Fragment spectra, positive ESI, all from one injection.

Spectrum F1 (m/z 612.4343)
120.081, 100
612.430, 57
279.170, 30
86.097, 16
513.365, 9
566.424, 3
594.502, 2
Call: Low-mass fragments fit 120.081 C8H10N+, 86.097 C5H12N+. Commonly read as 120.081 (phenylalanine immonium), 86.097 (leucine or isoleucine immonium), though other structures fit. Eluted at 5.6 min.

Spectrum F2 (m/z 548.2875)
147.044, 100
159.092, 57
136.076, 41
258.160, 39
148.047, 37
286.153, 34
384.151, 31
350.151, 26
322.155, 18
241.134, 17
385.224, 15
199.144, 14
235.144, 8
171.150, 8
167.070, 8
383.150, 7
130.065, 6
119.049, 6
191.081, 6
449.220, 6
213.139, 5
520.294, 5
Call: Ion formula probably C30H38N5O5+. Confidence 0.59. Eluted at 4.4 min.
Peak formulas, by exact mass: m/z 119.049 C8H7O+ | m/z 130.065 C9H8N+ | m/z 136.076 C8H10NO+ | m/z 147.044 C9H7O2+ | m/z 159.092 C10H11N2+ | m/z 167.070 C9H11O3+ | m/z 171.150 C9H19N2O+ | m/z 191.081 C10H11N2O2+ | m/z 199.144 C10H19N2O2+ | m/z 213.139 C14H17N2+ | m/z 235.144 C13H19N2O2+ | m/z 241.134 C15H17N2O+ | m/z 258.160 C15H20N3O+ | m/z 286.153 C13H22N2O5+• | m/z 322.155 C19H20N3O2+ | m/z 350.151 C20H20N3O3+ (C10H18N2O2 lost) | m/z 385.224 C21H29N4O3+ (C9H9NO2 lost) | m/z 449.220 C25H29N4O4+ (C5H9NO lost) | m/z 520.294 C29H38N5O4+ (CO lost)

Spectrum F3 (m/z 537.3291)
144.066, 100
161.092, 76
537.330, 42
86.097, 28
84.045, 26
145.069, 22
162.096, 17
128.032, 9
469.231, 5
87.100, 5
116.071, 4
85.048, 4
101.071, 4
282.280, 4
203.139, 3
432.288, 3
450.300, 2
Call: C30H46N2NaO5+; most likely C30H46N2O5 as [M+Na]+. No structure assigned. Another ion of the same compound would help confirm this. Confidence 0.84. Eluted at 5.5 min.
Peak formulas, by exact mass: m/z 84.045 C4H6NO+ | m/z 86.097 C5H12N+ | m/z 116.071 C5H10NO2+ | m/z 128.032 C3H7NNaO3+ | m/z 144.066 C6H10NO3+ | m/z 161.092 C6H13N2O3+ | m/z 537.330 precursor

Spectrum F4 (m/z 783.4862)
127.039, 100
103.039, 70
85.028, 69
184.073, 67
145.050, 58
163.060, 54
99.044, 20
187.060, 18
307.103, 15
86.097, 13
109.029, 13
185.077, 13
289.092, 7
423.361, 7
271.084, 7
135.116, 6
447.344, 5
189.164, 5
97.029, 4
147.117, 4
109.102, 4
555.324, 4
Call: Low-mass fragments fit 135.116 C10H15+, 103.039 C4H7O3+, 99.044 C5H7O2+, 86.097 C5H12N+, 85.028 C4H5O2+. Eluted at 4.7 min.

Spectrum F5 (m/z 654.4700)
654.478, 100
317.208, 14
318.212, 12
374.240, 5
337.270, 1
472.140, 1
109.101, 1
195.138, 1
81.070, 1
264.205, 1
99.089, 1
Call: Low-mass fragments fit 109.101 C8H13+, 81.070 C6H9+. Eluted at 6.3 min.

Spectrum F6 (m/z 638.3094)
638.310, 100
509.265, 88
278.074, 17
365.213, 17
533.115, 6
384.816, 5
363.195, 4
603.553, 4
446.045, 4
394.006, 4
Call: Precursor loses C5H7NO3 to 509.265. Ranked ion formulas (unconfirmed): C32H49NO10P+ 0.19. Eluted at 4.5 min.

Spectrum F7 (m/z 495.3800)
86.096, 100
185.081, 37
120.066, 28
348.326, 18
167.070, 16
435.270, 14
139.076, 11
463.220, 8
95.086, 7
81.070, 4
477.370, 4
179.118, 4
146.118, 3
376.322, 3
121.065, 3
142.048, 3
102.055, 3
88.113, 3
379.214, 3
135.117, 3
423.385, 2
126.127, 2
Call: Ion formula probably C28H51N2O5+. Confidence 0.83. Eluted at 5.6 min.
Peak formulas, by exact mass: m/z 81.070 C6H9+ | m/z 86.096 C5H12N+ | m/z 95.086 C7H11+ | m/z 120.066 C4H10NO3+ | m/z 139.076 C8H11O2+ | m/z 167.070 C9H11O3+ | m/z 185.081 C9H13O4+ | m/z 348.326 C23H42NO+ (C5H9NO4 lost) | m/z 477.370 C28H49N2O4+ (H2O lost)

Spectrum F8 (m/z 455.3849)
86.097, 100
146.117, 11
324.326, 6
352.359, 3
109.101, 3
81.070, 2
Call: Ion formula probably C26H51N2O4+. Confidence 0.80. Eluted at 5.8 min.
Peak formulas, by exact mass: m/z 86.097 C5H12N+ | m/z 146.117 C7H16NO2+ | m/z 324.326 C21H42NO+ (C5H9NO3 lost)

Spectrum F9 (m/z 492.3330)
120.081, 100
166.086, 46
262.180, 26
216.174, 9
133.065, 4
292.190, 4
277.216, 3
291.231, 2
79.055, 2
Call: Low-mass fragments fit 120.081 C8H10N+. Commonly read as 120.081 (phenylalanine immonium), though other structures fit. Ranked ion formulas (unconfirmed): C28H46NO6+ 0.41. Eluted at 4.4 min.

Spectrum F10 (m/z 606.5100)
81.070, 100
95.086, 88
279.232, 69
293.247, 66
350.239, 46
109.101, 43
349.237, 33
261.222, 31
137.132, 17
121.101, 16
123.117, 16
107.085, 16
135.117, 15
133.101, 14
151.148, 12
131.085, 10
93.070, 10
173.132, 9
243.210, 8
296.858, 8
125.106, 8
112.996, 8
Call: Ion formula probably C37H68NO5+. Eluted at 6.4 min.
Peak formulas, by exact mass: m/z 81.070 C6H9+ | m/z 93.070 C7H9+ | m/z 95.086 C7H11+ | m/z 107.085 C8H11+ | m/z 109.101 C8H13+ | m/z 121.101 C9H13+ | m/z 123.117 C9H15+ | m/z 131.085 C10H11+ | m/z 133.101 C10H13+ | m/z 135.117 C10H15+ | m/z 137.132 C10H17+ | m/z 151.148 C11H19+ | m/z 173.132 C13H17+ | m/z 243.210 C18H27+ | m/z 261.222 C18H29O+ | m/z 279.232 C18H31O2+ | m/z 293.247 C19H33O2+ | m/z 349.237 C21H33O4+

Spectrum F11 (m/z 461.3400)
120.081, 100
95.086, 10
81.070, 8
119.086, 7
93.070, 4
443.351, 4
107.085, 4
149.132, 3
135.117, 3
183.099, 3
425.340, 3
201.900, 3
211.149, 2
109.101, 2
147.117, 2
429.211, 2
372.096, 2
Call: Low-mass fragments fit 120.081 C8H10N+, 119.086 C9H11+, 95.086 C7H11+, 81.070 C6H9+. Commonly read as 120.081 (phenylalanine immonium), though other structures fit. Ranked ion formulas (unconfirmed): C24H49N2O4S+ 0.22. Eluted at 5.6 min.

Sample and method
Source: Zea mays
Acquired on: Q-Exactive
Preparation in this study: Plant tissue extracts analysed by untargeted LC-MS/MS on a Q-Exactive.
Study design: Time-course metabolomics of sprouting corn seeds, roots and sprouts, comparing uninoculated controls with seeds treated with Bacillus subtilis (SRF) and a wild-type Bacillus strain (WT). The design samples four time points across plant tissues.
Sample metadata: material: seed; time: time point T4; treatment: uninoculated control
Title: Corn Time Laps II
Keywords: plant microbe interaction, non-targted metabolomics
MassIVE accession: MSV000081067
